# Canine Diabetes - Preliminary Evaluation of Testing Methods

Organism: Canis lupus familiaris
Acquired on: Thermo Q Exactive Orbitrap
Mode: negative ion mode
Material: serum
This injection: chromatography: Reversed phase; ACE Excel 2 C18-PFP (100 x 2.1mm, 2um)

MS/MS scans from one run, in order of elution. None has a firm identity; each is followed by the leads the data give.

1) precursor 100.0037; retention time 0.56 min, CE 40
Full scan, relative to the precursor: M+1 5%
72.993|100 C2HO3- (HCN lost)
100.004|14 C3H2NO3- precursor
Result: Best ion formula, uncertain: C3H2NO3-. This ion alone may not settle the call. Confidence 0.83.

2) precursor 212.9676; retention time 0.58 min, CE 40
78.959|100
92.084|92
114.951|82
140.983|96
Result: Likely inorganic or metal-containing ion. Confidence 0.65.

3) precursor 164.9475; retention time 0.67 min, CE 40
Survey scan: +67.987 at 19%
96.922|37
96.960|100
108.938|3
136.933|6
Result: Likely inorganic or metal-containing ion. Confidence 0.65.

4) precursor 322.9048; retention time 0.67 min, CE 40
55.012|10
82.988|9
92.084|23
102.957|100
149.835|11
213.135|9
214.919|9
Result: Likely inorganic or metal-containing ion. Confidence 0.65.

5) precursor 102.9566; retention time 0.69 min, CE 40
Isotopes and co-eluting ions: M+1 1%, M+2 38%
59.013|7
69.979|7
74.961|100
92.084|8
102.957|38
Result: Likely inorganic or metal-containing ion. Confidence 0.65.

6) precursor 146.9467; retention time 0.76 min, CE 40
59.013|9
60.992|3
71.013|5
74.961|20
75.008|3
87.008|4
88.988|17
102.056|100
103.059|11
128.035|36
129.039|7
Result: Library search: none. Formula: undetermined. The spectrum may be mixed.

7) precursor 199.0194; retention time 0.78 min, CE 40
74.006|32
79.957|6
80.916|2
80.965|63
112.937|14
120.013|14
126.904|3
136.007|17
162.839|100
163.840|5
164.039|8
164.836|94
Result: Likely inorganic or metal-containing ion. Confidence 0.65. The spectrum may be mixed.

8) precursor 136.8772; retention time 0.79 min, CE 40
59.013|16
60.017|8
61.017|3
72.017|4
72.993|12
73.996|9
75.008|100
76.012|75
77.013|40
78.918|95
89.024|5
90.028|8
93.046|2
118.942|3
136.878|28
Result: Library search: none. Formula: undetermined. The spectrum may be mixed.

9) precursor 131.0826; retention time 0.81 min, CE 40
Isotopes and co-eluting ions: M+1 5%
57.034|3 C3H5O- (C2H6N2O lost)
59.013|3 C2H3O2- (C3H8N2 lost)
70.029|2 C3H4NO- (C2H7NO lost)
71.013|1 C3H3O2- (C2H8N2 lost)
72.993|2
73.029|2 C3H5O2- (C2H6N2 lost)
83.061|1 C4H7N2- (CH4O2 lost)
85.029|12 C4H5O2- (CH6N2 lost)
92.083|2
93.997|1
114.020|3
131.083|100 C5H11N2O2- precursor
Result: Likely formula C5H12N2O2 ([M-H]-, ion C5H11N2O2-). Confidence 0.83.

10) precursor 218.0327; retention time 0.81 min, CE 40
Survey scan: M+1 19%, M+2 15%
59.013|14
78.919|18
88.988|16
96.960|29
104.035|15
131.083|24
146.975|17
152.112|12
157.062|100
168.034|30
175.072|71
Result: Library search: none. Formula: undetermined.

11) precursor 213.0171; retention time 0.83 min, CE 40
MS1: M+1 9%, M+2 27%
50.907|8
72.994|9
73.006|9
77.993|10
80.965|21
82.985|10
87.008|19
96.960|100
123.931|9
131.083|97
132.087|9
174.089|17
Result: The ion is C6H10ClO6-. This ion alone may not settle the call. Much of the strong signal is not assigned to this ion.

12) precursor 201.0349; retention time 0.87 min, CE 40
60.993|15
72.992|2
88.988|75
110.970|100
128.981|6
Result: Likely inorganic or metal-containing ion. Confidence 0.80. The spectrum may be mixed.

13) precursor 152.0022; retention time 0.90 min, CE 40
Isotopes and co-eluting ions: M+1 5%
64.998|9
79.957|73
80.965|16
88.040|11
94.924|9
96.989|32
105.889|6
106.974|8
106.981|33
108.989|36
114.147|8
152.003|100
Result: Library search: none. Formula: undetermined. Neutral losses: CH3NO to 106.981.

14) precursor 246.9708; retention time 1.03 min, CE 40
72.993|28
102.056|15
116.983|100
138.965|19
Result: Likely inorganic or metal-containing ion. Confidence 0.80. The spectrum may be mixed.

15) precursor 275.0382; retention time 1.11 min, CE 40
68.995|100 CH2NaO2-
98.309|5
112.985|63 C2H2NaO4- (C6H10O5 lost)
145.280|5
169.779|5
176.899|5
Result: The ion is C8H12NaO9-. This ion alone may not settle the call. Confidence 0.94.
